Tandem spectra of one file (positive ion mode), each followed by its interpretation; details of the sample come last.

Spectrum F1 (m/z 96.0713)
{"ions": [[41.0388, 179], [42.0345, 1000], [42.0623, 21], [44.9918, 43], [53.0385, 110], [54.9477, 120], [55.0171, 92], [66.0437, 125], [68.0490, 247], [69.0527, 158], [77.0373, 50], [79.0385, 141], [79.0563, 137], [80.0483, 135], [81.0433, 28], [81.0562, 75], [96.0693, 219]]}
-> Unknown.

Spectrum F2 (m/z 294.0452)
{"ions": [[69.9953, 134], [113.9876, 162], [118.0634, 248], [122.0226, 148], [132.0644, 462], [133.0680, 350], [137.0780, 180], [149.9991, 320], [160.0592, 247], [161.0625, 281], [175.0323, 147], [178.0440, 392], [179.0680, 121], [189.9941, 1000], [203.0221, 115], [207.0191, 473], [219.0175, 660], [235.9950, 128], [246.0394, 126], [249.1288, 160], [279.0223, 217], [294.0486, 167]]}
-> Fragments with one fitting formula: 132.0644 C5H10NO3+.

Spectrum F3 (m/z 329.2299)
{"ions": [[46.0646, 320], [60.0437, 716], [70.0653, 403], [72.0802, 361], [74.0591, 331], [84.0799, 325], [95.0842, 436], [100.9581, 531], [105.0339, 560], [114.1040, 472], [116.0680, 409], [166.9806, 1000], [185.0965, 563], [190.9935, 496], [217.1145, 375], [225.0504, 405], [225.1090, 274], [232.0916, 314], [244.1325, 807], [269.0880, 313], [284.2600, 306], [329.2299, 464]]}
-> Fragments with one fitting formula: 84.0799 C5H10N+, 74.0591 C3H8NO+, 72.0802 C4H10N+, 70.0653 C4H8N+, 60.0437 C2H6NO+, 46.0646 C2H8N+. Often a marker: 84.0799 (lysine or pipecolate immonium), 70.0653 (proline immonium); isomers are possible.

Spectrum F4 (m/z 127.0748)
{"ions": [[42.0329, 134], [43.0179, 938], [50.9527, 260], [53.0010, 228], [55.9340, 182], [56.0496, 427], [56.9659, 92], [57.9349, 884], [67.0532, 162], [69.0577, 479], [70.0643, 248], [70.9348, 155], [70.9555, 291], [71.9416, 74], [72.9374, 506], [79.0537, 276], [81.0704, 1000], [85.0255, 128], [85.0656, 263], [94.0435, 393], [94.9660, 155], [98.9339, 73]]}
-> Neutral losses: C2H4O2 to 67.0532. Fragments with one fitting formula: 85.0656 C5H9O+, 81.0704 C6H9+, 79.0537 C6H7+, 70.0643 C4H8N+, 56.0496 C3H6N+, 43.0179 C2H3O+. Often a marker: 70.0643 (proline immonium); isomers are possible.

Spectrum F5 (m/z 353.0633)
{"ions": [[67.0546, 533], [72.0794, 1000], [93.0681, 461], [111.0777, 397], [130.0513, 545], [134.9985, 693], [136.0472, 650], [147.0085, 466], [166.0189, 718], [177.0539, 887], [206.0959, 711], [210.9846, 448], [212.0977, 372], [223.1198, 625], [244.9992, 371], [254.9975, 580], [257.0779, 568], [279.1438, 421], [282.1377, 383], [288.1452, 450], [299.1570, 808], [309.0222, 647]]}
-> Fragments with one fitting formula: 67.0546 C5H7+.

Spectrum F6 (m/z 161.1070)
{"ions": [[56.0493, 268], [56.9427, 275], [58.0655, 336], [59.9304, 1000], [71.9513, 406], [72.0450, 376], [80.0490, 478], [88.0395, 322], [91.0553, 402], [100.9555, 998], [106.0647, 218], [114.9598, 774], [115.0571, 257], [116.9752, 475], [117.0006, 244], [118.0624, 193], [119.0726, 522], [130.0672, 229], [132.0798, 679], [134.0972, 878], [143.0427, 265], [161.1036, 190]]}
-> Ion formula probably C10H13N2+. Much of the strong signal is not assigned to this ion.

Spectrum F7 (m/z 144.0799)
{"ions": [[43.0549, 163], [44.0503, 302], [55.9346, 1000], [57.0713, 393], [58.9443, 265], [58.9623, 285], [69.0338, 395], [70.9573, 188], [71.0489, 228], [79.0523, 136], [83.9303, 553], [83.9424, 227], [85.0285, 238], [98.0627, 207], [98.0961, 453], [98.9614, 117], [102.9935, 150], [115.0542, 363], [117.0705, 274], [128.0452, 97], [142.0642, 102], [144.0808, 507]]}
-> Ion formula probably C10H10N+. This spectrum alone may not be enough to confirm it. Much of the strong signal is not assigned to this ion.

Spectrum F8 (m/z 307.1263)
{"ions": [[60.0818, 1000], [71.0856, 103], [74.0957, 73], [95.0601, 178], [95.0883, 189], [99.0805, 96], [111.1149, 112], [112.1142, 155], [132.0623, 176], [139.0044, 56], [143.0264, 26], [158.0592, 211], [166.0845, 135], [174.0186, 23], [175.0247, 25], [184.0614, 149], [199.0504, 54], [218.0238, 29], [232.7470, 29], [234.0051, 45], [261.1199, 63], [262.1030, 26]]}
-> Fragments with one fitting formula: 95.0601 C5H7N2+, 74.0957 C4H12N+, 71.0856 C5H11+, 60.0818 C3H10N+.

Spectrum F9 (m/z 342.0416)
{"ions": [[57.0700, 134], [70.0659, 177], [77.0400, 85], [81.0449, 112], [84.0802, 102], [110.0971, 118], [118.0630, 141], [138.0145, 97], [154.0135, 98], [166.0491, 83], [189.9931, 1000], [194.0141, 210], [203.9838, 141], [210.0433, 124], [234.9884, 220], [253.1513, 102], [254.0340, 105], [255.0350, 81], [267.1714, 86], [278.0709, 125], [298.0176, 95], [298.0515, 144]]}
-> Neutral losses: CO2 to 298.0515. Fragments with one fitting formula: 154.0135 C6H4NO4+, 110.0971 C7H12N+, 84.0802 C5H10N+, 81.0449 C4H5N2+, 70.0659 C4H8N+, 57.0700 C4H9+. Often a marker: 70.0659 (proline immonium); isomers are possible.

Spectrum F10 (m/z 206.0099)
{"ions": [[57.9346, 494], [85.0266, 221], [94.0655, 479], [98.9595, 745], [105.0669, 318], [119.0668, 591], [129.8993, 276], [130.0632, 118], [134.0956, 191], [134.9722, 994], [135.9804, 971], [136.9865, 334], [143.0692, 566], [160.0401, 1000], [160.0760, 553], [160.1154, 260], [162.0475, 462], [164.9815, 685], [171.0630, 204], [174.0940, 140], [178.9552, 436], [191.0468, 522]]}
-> Unknown.

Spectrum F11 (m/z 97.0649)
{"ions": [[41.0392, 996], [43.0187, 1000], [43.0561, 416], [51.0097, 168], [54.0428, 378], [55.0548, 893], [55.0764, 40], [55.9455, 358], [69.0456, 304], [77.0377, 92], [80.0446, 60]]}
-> C6H9O+; most likely C6H8O as [M+H]+. No structure assigned. A better scan would help confirm this. Confidence 0.72.
Fragment ions: 55.0548 C4H7+ loss of C2H2O; 43.0187 C2H3O+ loss of C4H6; 41.0392 C3H5+ loss of C3H4O

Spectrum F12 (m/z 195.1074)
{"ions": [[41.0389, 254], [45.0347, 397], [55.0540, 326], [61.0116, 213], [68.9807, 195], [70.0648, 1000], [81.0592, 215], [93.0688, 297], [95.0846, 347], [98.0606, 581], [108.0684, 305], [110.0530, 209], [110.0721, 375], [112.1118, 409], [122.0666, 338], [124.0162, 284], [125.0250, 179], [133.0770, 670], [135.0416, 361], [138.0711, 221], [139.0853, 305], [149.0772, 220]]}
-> No confident match or formula.

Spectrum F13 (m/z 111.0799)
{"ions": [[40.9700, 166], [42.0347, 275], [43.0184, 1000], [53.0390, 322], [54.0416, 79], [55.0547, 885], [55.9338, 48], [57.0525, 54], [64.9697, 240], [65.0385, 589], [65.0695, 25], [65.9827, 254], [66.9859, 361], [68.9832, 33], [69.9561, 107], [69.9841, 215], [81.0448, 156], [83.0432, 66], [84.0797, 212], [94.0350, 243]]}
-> Neutral losses: C2H6O to 65.0385. Fragments with one fitting formula: 81.0448 C4H5N2+, 65.0385 C5H5+, 55.0547 C4H7+, 53.0390 C4H5+, 43.0184 C2H3O+, 42.0347 C2H4N+.

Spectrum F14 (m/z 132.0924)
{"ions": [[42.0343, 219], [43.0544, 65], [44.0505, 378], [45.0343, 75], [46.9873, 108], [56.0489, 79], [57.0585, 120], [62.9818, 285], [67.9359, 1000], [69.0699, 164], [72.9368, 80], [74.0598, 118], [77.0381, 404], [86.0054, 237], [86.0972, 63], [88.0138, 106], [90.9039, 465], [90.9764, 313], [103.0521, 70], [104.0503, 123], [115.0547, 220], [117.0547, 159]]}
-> Fragments with one fitting formula: 77.0381 C6H5+, 69.0699 C5H9+.

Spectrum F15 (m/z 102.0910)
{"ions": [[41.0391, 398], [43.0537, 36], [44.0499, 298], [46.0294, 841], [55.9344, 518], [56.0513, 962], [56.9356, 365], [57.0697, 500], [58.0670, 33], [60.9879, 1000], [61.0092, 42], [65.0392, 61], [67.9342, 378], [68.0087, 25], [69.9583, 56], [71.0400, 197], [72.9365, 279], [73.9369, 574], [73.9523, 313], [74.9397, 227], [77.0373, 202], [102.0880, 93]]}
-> Ion formula probably C5H12NO+. Much of the strong signal is not assigned to this ion.

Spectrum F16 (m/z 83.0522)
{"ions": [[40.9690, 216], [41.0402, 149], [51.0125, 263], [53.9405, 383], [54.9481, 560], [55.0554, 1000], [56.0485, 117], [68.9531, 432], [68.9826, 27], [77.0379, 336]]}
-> No confident match or formula.

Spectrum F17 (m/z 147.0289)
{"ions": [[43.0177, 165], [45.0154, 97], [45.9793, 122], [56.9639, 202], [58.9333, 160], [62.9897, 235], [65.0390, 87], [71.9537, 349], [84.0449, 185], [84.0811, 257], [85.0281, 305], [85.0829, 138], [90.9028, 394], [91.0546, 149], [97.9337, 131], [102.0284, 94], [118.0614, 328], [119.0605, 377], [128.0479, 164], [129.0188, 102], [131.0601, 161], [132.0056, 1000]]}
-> Neutral losses: H2O to 129.0188. Fragments with one fitting formula: 85.0281 C4H5O2+, 84.0449 C4H6NO+, 43.0177 C2H3O+. Often a marker: 84.0449 (glutamate or glutamine fragment); isomers are possible.

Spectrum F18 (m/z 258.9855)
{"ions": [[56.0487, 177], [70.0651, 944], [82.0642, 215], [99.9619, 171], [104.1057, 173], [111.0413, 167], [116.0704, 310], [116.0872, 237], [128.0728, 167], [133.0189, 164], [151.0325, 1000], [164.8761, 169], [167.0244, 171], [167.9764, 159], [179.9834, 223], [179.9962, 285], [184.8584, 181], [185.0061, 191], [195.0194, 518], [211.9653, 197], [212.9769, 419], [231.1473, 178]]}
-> Fragments with one fitting formula: 56.0487 C3H6N+.

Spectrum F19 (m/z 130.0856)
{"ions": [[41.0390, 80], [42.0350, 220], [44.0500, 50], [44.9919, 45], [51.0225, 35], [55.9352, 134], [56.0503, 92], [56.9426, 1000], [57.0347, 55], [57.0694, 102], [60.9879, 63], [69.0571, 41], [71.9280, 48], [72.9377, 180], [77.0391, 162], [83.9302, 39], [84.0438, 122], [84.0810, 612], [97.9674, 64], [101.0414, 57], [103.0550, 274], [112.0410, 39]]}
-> Ion formula probably C6H12NO2+. This spectrum alone may not be enough to confirm it. Much of the strong signal is not assigned to this ion.

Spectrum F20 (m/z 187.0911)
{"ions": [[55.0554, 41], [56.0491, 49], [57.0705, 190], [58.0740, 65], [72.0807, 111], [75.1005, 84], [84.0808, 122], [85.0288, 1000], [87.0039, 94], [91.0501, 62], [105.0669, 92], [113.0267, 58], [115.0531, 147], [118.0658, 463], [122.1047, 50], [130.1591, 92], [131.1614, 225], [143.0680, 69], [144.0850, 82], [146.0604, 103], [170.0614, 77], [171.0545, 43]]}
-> Fragments with one fitting formula: 84.0808 C5H10N+, 72.0807 C4H10N+, 57.0705 C4H9+.

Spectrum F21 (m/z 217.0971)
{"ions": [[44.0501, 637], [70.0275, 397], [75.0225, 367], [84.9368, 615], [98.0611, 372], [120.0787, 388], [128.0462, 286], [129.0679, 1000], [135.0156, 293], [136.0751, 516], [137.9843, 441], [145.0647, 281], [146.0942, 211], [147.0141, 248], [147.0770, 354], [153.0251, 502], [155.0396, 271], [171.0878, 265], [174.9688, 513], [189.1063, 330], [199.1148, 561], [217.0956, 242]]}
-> Ion formula probably C12H13N2O2+. Much of the strong signal is not assigned to this ion.

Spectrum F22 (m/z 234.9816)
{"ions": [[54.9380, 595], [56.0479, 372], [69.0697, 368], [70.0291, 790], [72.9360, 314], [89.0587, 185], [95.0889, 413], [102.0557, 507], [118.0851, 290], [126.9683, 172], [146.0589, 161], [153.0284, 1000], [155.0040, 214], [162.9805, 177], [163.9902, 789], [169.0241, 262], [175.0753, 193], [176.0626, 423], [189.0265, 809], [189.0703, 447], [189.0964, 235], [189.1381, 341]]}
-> No annotation.

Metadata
Species: Homo sapiens
Instrument: 6545 Q-TOF LC/MS
Study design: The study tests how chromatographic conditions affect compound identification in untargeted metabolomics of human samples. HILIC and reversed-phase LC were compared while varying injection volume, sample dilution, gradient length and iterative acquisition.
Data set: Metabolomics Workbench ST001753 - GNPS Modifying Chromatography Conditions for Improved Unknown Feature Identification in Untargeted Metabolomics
Tags: GNPS
